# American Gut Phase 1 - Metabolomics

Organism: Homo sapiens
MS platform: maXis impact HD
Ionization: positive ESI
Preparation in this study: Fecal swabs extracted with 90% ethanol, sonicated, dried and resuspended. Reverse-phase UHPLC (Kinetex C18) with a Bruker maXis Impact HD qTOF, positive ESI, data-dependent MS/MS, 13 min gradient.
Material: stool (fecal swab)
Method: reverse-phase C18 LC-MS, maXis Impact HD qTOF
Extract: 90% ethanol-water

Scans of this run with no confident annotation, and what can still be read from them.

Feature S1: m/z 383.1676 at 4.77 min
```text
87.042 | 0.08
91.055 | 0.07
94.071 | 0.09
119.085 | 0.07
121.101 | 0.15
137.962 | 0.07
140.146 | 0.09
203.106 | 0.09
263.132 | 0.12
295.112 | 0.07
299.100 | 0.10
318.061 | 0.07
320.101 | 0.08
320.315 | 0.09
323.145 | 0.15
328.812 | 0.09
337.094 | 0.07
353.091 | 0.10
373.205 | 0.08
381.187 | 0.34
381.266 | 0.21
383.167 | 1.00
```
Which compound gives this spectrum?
Best ion formula, uncertain: C17H28NaO8+. A better scan would help confirm this.

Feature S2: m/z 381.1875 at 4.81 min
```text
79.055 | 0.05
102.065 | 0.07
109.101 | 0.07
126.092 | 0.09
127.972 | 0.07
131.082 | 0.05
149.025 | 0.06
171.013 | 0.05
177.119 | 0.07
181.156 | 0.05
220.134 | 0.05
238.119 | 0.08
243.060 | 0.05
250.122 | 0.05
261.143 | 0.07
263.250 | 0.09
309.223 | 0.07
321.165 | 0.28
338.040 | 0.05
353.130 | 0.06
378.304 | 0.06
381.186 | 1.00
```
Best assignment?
Best ion formula, uncertain: C18H30NaO7+. A better scan would help confirm this.

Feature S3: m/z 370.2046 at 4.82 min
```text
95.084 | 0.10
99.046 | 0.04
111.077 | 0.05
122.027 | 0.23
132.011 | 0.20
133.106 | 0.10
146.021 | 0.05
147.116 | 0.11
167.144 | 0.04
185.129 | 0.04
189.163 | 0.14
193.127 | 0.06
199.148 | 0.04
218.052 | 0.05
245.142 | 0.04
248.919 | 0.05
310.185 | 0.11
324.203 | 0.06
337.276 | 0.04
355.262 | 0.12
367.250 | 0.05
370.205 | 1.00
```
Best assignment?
Composition C19H32NO4S+; not identified further.

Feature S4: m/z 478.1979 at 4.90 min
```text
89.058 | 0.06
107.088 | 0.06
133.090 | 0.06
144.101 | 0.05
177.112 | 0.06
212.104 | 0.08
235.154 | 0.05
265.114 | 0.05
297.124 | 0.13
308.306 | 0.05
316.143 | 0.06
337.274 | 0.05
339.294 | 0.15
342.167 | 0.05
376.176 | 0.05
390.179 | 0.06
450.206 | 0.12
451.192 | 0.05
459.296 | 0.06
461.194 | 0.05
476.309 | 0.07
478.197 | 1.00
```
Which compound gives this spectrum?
Best ion formula, uncertain: C26H28N3O6+. A better scan would help confirm this.

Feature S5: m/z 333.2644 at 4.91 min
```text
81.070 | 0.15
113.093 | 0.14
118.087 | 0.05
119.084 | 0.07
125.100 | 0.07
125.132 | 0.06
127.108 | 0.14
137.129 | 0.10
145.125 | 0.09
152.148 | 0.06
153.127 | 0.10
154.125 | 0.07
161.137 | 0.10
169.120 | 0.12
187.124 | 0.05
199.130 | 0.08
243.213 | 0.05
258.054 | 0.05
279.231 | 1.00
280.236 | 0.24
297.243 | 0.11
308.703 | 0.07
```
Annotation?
Best ion formula, uncertain: C18H37O5+. (p = 0.85).
Assigned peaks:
- 297.243 C18H33O3+ (loss of 2 H2O)
- 279.231 C18H31O2+ (loss of 3 H2O)
- 153.127 C10H17O+
- 125.132 C9H17+
- 81.070 C6H9+
Ranked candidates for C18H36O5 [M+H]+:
- 0.21 Isophloionolic acid, O=C(O)CCCCCCCC(O)C(O)CCCCCCCCO
- 0.08 9,10,13-trihydroxystearic acid, CCCCCC(O)CCC(O)C(O)CCCCCCCC(=O)O
- 0.06 9,10,12-trihydroxyoctadecanoic acid, CCCCCCC(O)CC(O)C(O)CCCCCCCC(=O)O
- 0.04 9,10,14-trihydroxyoctadecanoic acid, CCCCC(O)CCCC(O)C(O)CCCCCCCC(=O)O
- 0.61 something else

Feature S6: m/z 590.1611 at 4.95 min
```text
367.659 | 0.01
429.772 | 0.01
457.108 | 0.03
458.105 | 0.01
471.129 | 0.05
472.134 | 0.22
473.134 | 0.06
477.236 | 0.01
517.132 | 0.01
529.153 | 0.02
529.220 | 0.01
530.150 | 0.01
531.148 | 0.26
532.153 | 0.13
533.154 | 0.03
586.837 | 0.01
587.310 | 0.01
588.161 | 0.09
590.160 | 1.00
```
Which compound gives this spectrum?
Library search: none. Tentative formulas, best first: C26H28N3O13+ 0.08.

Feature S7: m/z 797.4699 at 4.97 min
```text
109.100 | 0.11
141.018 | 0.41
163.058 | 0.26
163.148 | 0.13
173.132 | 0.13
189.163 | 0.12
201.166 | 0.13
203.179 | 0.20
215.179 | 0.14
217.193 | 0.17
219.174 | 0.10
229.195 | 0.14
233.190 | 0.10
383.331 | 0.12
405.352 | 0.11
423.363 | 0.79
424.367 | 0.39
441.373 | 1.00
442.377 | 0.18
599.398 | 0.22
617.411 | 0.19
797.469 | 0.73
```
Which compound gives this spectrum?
Tentatively Soyasaponin III, CC1(C)CC(O)C2(C)CCC3(C)C(=CCC4C5(C)CCC(OC6OC(C(=O)O)C(O)C(O)C6OC6OC(CO)C(O)C(O)C6O)C(C)(CO)C5CCC43C)C2C1 or a related isomer (C42H68O14, [M+H]+). Class: Prenol lipids. (p = 0.66).
Assigned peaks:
- 797.469 C42H69O14+ (precursor)
- 617.411 C29H61O13+
- 599.398 C29H59O12+
- 441.373 C30H49O2+
- 423.363 C30H47O+
- 405.352 C30H45+
- 383.331 C27H43O+
- 233.190 C16H25O+
- 229.195 C17H25+
- 219.174 C15H23O+
- 215.179 C16H23+
- 203.179 C15H23+
- 189.163 C14H21+
- 173.132 C13H17+
- 163.148 C12H19+
- 141.018 C6H5O4+
Ranked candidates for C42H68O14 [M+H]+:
- 0.66 Soyasaponin III, CC1(C)CC(O)C2(C)CCC3(C)C(=CCC4C5(C)CCC(OC6OC(C(=O)O)C(O)C(O)C6OC6OC(CO)C(O)C(O)C6O)C(C)(CO)C5CCC43C)C2C1
- 0.07 CC1(C)CC2C3=CCC4C5(C)CCC(OC6OC(C(=O)O)C(O)C(O)C6OC6OC(CO)C(O)C(O)C6O)C(C)(CO)C5CCC4(C)C3(C)CCC2(C)CC1O
- 0.27 something else

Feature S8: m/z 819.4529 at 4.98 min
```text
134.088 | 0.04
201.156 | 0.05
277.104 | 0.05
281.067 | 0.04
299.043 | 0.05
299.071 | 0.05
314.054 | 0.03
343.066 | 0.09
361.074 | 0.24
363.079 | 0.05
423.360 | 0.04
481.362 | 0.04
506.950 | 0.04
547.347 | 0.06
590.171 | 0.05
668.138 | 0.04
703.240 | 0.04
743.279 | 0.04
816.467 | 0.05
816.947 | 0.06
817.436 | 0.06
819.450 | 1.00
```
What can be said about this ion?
Best ion formula, uncertain: C42H68NaO14+.

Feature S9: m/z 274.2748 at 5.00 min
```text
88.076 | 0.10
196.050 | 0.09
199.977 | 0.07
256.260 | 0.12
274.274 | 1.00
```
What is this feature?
Composition C16H36NO2+; not identified further.

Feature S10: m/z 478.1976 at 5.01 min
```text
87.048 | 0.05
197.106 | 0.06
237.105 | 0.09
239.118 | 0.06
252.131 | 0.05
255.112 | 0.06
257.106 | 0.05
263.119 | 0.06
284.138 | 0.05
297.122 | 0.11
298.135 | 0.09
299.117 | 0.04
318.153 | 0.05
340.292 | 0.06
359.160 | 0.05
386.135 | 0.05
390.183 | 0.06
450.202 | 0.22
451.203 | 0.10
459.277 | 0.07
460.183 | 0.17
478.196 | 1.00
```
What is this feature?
Best ion formula, uncertain: C26H28N3O6+. (p = 0.65).
Assigned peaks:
- 478.196 C26H28N3O6+ (precursor)
- 460.183 C26H26N3O5+ (loss of H2O)
- 450.202 C25H28N3O5+ (loss of CO)
- 390.183 C25H26O4+•
- 359.160 C19H23N2O5+
- 299.117 C20H15N2O+
- 298.135 C22H18O+•
- 297.122 C17H17N2O3+
- 284.138 C16H18N3O2+
- 257.106 C18H13N2+
- 255.112 C15H15N2O2+
- 239.118 C15H15N2O+
- 197.106 C13H13N2+
Ranked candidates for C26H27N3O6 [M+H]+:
- 0.19 CC1(C)C=Cc2c(ccc(C3=CC45NC(=O)C6(CCCN6C4=O)CC5C(C)(C)C3=O)c2[N+](=O)[O-])O1
- 0.81 something else

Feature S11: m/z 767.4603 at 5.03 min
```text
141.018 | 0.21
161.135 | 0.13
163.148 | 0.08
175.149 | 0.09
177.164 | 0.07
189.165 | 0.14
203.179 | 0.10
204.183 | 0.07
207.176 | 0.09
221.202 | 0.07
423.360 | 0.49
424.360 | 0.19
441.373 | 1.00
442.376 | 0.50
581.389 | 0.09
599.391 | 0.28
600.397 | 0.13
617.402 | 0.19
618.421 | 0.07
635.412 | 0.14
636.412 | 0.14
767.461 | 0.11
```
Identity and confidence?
Tentatively Soyasaponin IV, CC1(C)CC(O)C2(C)CCC3(C)C(=CCC4C5(C)CCC(OC6OC(C(=O)O)C(O)C(O)C6OC6OCC(O)C(O)C6O)C(C)(CO)C5CCC43C)C2C1 or a related isomer (C41H66O13, [M+H]+). (p = 0.55).
Assigned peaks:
- 767.461 C41H67O13+ (precursor)
- 635.412 C36H59O9+
- 617.402 C36H57O8+
- 600.397 C36H56O7+•
- 599.391 C36H55O7+
- 581.389 C29H57O11+
- 441.373 C30H49O2+
- 423.360 C30H47O+
- 203.179 C15H23+
- 177.164 C13H21+
- 163.148 C12H19+
- 141.018 C6H5O4+
Ranked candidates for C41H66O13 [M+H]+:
- 0.16 Soyasaponin IV, CC1(C)CC(O)C2(C)CCC3(C)C(=CCC4C5(C)CCC(OC6OC(C(=O)O)C(O)C(O)C6OC6OCC(O)C(O)C6O)C(C)(CO)C5CCC43C)C2C1
- 0.84 something else

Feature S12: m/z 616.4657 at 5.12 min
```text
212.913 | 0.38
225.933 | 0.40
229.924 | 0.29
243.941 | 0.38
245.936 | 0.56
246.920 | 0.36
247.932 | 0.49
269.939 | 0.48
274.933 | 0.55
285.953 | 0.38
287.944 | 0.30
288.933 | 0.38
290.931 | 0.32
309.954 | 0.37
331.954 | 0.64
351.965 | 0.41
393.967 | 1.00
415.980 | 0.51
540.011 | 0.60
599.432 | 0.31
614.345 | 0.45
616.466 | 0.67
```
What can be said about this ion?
Best ion formula, uncertain: C30H66NO11+. A better scan would help confirm this. Much of the strong signal is not assigned to this ion.

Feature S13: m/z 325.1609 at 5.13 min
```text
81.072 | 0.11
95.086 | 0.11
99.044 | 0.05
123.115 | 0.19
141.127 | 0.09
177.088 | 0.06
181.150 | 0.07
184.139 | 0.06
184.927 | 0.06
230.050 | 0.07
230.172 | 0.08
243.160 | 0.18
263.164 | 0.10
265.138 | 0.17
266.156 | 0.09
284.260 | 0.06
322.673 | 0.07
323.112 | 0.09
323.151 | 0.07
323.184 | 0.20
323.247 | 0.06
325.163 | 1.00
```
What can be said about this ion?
Best ion formula, uncertain: C15H26NaO6+. A better scan would help confirm this.

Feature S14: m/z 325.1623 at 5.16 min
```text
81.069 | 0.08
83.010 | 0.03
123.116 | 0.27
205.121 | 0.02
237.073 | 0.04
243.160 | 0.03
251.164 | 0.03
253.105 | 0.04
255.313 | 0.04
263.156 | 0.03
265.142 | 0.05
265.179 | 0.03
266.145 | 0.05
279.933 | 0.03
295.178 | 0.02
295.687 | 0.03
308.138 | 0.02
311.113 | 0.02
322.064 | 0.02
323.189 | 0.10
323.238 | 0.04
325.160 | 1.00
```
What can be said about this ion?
Best ion formula, uncertain: C15H26NaO6+. (p = 0.57).
Assigned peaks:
- 325.160 C15H26NaO6+ (precursor)
- 265.142 C15H21O4+ (loss of H5NaO2)
- 251.164 C15H23O3+ (loss of H3NaO3)
- 237.073 C10H14NaO5+ (loss of C5H12O)
- 205.121 C13H17O2+
- 123.116 C9H15+
- 83.010 C2H4NaO2+
- 81.069 C6H9+

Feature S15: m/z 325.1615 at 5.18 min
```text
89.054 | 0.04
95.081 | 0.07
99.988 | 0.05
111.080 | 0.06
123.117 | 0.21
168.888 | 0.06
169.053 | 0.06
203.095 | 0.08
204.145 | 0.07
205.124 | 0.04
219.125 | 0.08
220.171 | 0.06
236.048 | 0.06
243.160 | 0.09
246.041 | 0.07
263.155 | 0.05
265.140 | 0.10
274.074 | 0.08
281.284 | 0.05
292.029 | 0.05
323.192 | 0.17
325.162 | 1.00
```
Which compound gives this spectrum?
Best ion formula, uncertain: C15H26NaO6+.

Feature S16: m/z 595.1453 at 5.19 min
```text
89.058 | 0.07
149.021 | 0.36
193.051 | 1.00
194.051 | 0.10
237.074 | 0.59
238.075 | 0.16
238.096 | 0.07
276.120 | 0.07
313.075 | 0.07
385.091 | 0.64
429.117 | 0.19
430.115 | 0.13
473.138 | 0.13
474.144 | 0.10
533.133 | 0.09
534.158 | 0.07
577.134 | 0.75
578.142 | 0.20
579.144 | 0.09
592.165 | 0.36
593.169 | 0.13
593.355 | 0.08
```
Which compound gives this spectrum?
Composition C30H27O13+; not identified further. A better scan would help confirm this.

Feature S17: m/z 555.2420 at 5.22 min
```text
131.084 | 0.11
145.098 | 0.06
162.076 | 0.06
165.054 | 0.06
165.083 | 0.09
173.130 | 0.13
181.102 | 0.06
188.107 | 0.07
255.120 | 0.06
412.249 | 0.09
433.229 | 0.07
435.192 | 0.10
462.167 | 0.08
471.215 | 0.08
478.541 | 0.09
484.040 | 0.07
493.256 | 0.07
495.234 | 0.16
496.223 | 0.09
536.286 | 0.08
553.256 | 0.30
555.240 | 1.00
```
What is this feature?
Best ion formula, uncertain: C25H40NaO12+. A better scan would help confirm this.

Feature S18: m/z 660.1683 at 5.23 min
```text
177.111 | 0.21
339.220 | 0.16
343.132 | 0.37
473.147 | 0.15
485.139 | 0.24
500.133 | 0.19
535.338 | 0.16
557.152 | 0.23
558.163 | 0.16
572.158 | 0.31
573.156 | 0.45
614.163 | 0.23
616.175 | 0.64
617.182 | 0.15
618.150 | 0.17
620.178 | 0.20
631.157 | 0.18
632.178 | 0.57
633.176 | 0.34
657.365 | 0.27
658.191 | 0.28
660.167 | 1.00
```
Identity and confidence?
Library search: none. No formula scored well. Neutral losses: CO2 to 616.175, CH2O2 to 614.163.

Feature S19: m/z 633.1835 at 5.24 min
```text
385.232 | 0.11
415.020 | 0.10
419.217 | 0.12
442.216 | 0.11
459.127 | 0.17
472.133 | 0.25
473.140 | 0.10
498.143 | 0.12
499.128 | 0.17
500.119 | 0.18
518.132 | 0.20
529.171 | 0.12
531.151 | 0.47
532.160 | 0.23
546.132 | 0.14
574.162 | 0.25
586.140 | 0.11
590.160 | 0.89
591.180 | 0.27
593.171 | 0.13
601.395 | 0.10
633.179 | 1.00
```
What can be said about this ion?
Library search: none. No formula scored well.

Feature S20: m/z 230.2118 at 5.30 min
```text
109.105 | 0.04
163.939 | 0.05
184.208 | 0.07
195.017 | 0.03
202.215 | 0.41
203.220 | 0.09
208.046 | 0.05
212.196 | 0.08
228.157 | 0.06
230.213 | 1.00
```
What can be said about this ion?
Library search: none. Tentative formulas, best first: C13H28NO2+ 0.15.

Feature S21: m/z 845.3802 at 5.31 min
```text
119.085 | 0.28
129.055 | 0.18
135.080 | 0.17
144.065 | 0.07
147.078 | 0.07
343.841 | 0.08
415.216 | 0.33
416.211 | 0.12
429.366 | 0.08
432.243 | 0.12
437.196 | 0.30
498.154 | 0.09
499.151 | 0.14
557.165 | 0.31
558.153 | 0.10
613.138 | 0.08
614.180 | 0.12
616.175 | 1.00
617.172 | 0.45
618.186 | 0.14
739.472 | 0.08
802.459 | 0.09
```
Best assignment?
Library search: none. No formula scored well. Low-mass fragments fit 144.065 C6H10NO3+, 129.055 C6H9O3+, 119.085 C9H11+.

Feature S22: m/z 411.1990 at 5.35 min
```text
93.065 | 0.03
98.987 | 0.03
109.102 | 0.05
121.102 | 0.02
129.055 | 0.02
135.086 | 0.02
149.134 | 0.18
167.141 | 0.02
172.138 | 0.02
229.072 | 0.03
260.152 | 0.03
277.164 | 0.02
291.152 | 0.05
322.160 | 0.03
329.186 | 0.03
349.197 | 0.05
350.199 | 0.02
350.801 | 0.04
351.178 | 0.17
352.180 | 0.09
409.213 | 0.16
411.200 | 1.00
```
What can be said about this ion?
Best ion formula, uncertain: C19H32NaO8+.
